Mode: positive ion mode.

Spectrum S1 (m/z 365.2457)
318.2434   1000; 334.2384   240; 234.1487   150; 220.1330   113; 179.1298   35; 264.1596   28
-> Tentative formulas, best first: C20H33N2O4+ (score 0.66, explains 100%). Top candidate: [M+H]+ of C20H32N2O4. If C20H33N2O4+: main product ions: 234.1487 C14H20NO2+, 220.1330 C13H18NO2+. It comes off at 6.8 min.

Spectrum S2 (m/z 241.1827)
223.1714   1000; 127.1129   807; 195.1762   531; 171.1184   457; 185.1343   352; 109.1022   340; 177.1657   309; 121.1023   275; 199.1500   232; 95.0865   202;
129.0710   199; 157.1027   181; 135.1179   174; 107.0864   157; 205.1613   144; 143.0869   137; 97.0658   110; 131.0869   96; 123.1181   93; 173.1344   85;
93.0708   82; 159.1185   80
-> C14H25O3+; most likely C14H24O3 as [M+H]+. No structure assigned. It comes off at 6.8 min.
Peak formulas, by exact mass: 93.0708 C7H9+; 95.0865 C7H11+; 97.0658 C6H9O+; 107.0864 C8H11+; 109.1022 C8H13+; 121.1023 C9H13+; 123.1181 C9H15+; 127.1129 C8H15O+; 129.0710 C10H9+; 131.0869 C10H11+; 135.1179 C10H15+; 143.0869 C11H11+ (loss of C3H14O3); 157.1027 C12H13+ (loss of C2H12O3); 159.1185 C12H15+ (loss of C2H10O3); 171.1184 C13H15+ (loss of CH10O3); 173.1344 C13H17+ (loss of CH8O3); 177.1657 C13H21+ (loss of CH2O2 + H2O); 195.1762 C13H23O+ (loss of CH2O2); 205.1613 C14H21O+ (loss of 2 H2O); 223.1714 C14H23O2+ (loss of H2O)

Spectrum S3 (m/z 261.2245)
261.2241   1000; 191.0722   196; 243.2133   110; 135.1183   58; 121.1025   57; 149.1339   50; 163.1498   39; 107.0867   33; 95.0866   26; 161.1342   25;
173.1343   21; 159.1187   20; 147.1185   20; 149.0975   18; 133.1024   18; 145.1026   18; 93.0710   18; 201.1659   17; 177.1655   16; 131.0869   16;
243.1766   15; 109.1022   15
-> Composition C18H29O+; not identified further. It comes off at 6.9 min.
Peak formulas, by exact mass: 93.0710 C7H9+; 95.0866 C7H11+; 107.0867 C8H11+; 109.1022 C8H13+; 121.1025 C9H13+; 131.0869 C10H11+; 133.1024 C10H13+; 135.1183 C10H15+; 145.1026 C11H13+; 147.1185 C11H15+; 149.0975 C10H13O+; 149.1339 C11H17+; 159.1187 C12H15+; 161.1342 C12H17+; 163.1498 C12H19+ (loss of C6H10O); 173.1343 C13H17+ (loss of C5H12O); 177.1655 C13H21+ (loss of C5H8O); 201.1659 C15H21+ (loss of C3H8O); 243.2133 C18H27+ (loss of H2O); 261.2241 C18H29O+ (precursor)

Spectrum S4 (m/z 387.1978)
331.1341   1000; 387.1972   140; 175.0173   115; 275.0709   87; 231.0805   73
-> Losses from the precursor: C4H8 to 331.1341. Tentative formulas, best first: C18H31N2O5S+ (score 0.11, explains 100%). It comes off at 7.0 min.

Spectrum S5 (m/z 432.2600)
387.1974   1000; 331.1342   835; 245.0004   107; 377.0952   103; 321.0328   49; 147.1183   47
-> Tentative formulas, best first: C28H34NO3+ (score 0.09, explains 72%). It comes off at 7.0 min.

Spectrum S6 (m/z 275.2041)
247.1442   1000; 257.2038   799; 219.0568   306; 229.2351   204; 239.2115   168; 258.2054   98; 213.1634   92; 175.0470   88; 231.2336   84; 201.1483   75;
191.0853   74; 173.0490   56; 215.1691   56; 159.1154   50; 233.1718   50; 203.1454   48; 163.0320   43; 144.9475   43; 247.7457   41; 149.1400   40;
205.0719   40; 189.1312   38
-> Best ion formula, uncertain: C18H27O2+. This scan alone may not settle the call. Much of the strong signal is not assigned to this ion. It comes off at 7.2 min.

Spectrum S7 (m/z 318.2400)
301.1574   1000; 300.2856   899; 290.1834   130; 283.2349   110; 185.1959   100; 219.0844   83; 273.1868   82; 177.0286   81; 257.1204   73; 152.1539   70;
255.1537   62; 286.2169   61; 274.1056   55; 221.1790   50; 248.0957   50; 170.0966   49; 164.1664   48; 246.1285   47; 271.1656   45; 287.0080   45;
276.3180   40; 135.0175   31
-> Best ion formula, uncertain: C18H33NNaO2+. Another ion of the same compound would help confirm this. Much of the strong signal is not assigned to this ion. It comes off at 7.3 min.

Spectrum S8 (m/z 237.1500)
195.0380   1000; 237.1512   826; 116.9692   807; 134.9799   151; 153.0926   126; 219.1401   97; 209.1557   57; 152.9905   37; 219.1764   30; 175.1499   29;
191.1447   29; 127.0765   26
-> Composition C14H21O3+; not identified further. Much of the strong signal is not assigned to this ion. It comes off at 7.4 min.

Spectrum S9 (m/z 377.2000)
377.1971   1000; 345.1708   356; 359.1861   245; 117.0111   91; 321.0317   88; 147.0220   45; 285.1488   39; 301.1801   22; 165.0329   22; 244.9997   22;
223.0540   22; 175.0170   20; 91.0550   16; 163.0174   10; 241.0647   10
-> Best ion formula, uncertain: C19H30NaO6+. It comes off at 7.4 min.
Peak formulas, by exact mass: 91.0550 C7H7+; 345.1708 C18H26NaO5+ (loss of CH4O); 359.1861 C19H28NaO5+ (loss of H2O); 377.1971 C19H30NaO6+ (precursor)

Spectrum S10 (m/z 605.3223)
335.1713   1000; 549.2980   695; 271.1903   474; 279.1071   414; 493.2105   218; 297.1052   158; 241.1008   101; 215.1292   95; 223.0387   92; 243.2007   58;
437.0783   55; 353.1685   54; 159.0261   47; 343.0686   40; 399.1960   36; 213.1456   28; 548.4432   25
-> Likely Bis (2,4-di-tert-butylphenyl) pentaerythritol diphosphite, CC(C)(C)c1ccc(OP2OCC3(CO2)COP(Oc2ccc(C(C)(C)C)cc2C(C)(C)C)OC3)c(C(C)(C)C)c1 (C33H50O6P2, [M+H]+). Likely class: Benzene and substituted derivatives. This scan alone may not settle the call. It comes off at 7.5 min.
Peak formulas, by exact mass: 241.1008 C12H18O3P+; 243.2007 C14H27O3+; 549.2980 C30H47O5P2+ (loss of C3H4O)
Ranked candidates for C33H50O6P2 [M+H]+: Bis (2,4-di-tert-butylphenyl) pentaerythritol diphosphite, CC(C)(C)c1ccc(OP2OCC3(CO2)COP(Oc2ccc(C(C)(C)C)cc2C(C)(C)C)OC3)c(C(C)(C)C)c1: 0.73; other: 0.27

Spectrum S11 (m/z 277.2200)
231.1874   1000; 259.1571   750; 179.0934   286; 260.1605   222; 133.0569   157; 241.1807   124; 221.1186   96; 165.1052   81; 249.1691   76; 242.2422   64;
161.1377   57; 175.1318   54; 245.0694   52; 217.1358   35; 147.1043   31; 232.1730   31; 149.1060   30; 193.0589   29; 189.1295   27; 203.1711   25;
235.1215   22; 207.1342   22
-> Best ion formula, uncertain: C18H29O2+. This scan alone may not settle the call. Much of the strong signal is not assigned to this ion. It comes off at 7.6 min.

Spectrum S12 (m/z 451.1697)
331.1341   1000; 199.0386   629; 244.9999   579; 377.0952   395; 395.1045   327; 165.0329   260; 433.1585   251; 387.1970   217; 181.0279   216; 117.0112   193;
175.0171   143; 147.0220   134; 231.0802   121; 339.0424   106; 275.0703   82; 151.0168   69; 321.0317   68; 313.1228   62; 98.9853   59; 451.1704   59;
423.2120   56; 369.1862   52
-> Best ion formula, uncertain: C19H33O8P2+. It comes off at 7.9 min.
Peak formulas, by exact mass: 98.9853 H4O4P+; 147.0220 C5H8O3P+; 151.0168 C4H8O4P+; 165.0329 C5H10O4P+; 175.0171 C6H8O4P+; 181.0279 C5H10O5P+; 231.0802 C10H16O4P+; 313.1228 C15H22O5P+; 321.0317 C11H15O7P2+; 339.0424 C11H17O8P2+; 369.1862 C19H30O5P+ (loss of H3O3P); 377.0952 C15H23O7P2+ (loss of C4H10O); 395.1045 C15H25O8P2+ (loss of C4H8); 433.1585 C19H31O7P2+ (loss of H2O); 451.1704 C19H33O8P2+ (precursor)

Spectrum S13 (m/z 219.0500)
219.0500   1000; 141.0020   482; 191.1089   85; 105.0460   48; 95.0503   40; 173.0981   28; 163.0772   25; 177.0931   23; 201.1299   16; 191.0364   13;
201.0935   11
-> Likely Diphenylsulfone, O=S(=O)(c1ccccc1)c1ccccc1 (C12H10O2S, [M+H]+). This scan alone may not settle the call. It comes off at 7.9 min.
Peak formulas, by exact mass: 95.0503 C6H7O+; 141.0020 C6H5O2S+ from *S(=O)(=O)c1ccccc1; 219.0500 C12H11O2S+ (precursor)
Ranked candidates for C12H10O2S [M+H]+: Diphenylsulfone, O=S(=O)(c1ccccc1)c1ccccc1: 0.82; other: 0.18

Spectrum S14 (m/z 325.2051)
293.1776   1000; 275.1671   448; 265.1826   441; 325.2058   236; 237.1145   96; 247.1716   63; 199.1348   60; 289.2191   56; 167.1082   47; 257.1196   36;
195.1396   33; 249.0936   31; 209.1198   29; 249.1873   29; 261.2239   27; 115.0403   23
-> Losses from the precursor: CH4O to 293.1776, C2H4O2 to 265.1826. Tentative formulas, best first: C18H29O5+ (score 0.16, explains 82%). It comes off at 8.0 min.

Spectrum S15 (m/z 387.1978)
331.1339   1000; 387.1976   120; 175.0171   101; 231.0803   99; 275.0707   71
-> Losses from the precursor: C4H8 to 331.1339. Tentative formulas, best first: C18H31N2O5S+ (score 0.11, explains 100%). It comes off at 8.1 min.

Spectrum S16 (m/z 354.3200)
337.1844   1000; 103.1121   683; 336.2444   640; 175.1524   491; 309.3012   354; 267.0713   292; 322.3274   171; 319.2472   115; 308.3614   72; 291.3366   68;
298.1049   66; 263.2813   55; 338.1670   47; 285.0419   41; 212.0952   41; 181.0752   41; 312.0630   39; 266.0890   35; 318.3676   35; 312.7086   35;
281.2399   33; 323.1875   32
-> Losses from the precursor: CH3NO to 309.3012. Small ions: 103.1121 C6H15O+. It comes off at 8.2 min.

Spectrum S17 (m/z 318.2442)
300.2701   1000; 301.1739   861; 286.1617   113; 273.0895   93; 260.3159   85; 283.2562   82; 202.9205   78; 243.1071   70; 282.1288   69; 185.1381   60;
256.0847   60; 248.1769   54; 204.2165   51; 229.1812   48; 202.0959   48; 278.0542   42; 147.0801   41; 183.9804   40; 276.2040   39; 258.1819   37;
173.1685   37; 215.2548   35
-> Best ion formula, uncertain: C18H33NNaO2+. Another ion of the same compound would help confirm this. It comes off at 8.3 min.

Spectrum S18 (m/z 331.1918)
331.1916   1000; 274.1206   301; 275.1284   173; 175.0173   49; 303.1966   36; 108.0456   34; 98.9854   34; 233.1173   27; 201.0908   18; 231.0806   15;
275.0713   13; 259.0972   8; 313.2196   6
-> Best ion formula, uncertain: C18H28NaO4+. It comes off at 8.5 min.
Peak formulas, by exact mass: 201.0908 C11H14NaO2+; 275.1284 C14H20NaO4+ (loss of C4H8); 303.1966 C17H28NaO3+ (loss of CO); 331.1916 C18H28NaO4+ (precursor)

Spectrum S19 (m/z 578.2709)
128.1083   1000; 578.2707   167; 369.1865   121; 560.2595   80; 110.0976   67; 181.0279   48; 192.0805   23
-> Tentative formulas, best first: C33H41NO6P+ (score 0.77, explains 100%); C35H36N3O5+ (score 0.15, explains 100%). If C33H41NO6P+: peaks explained: 560.2595 C33H39NO5P+, 181.0279 C5H10O5P+, 128.1083 C7H14NO+, 110.0976 C7H12N+. It comes off at 8.6 min.

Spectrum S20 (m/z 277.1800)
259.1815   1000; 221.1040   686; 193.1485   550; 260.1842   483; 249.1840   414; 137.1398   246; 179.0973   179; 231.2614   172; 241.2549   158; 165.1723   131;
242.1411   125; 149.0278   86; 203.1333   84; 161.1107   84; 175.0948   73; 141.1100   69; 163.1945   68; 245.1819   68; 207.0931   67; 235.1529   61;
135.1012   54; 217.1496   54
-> Losses from the precursor: CO to 249.1840. Small ions: 135.1012 C6H15O3+. It comes off at 8.6 min.

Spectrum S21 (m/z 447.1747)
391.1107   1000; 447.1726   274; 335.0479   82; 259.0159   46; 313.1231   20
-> Losses from the precursor: C4H8 to 391.1107. Tentative formulas, best first: C27H28O4P+ (score 0.64, explains 100%). Top candidate: [M+H]+ of C27H27O4P. If C27H28O4P+: main product ions: 391.1107 C23H20O4P+, 335.0479 C19H12O4P+, 259.0159 C13H8O4P+. It comes off at 8.7 min.

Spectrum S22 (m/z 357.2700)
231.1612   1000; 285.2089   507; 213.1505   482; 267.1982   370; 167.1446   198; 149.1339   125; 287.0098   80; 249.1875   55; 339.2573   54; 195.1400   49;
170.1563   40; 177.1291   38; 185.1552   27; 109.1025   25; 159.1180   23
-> Tentative formulas, best first: C20H37O5+ (score 0.58, explains 83%). Top candidate: [M+H]+ of C20H36O5. If C20H37O5+: peaks explained: 339.2573 C20H35O4+, 285.2089 C16H29O4+, 267.1982 C16H27O3+, 231.1612 C12H23O4+, 213.1505 C12H21O3+, 195.1400 C12H19O2+, 167.1446 C11H19O+, 149.1339 C11H17+. It comes off at 8.8 min.

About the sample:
Sample origin: Mus musculus
Mass spectrometer: LTQ Orbitrap Velos
Preparation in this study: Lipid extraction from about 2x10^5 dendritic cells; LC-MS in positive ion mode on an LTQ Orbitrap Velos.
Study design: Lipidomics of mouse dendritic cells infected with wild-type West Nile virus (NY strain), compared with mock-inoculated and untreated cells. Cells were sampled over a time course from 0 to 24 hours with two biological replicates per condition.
Time: 4 h
Material: dendritic cells
Treatment: West Nile virus wild type (WNV-NY)
Method: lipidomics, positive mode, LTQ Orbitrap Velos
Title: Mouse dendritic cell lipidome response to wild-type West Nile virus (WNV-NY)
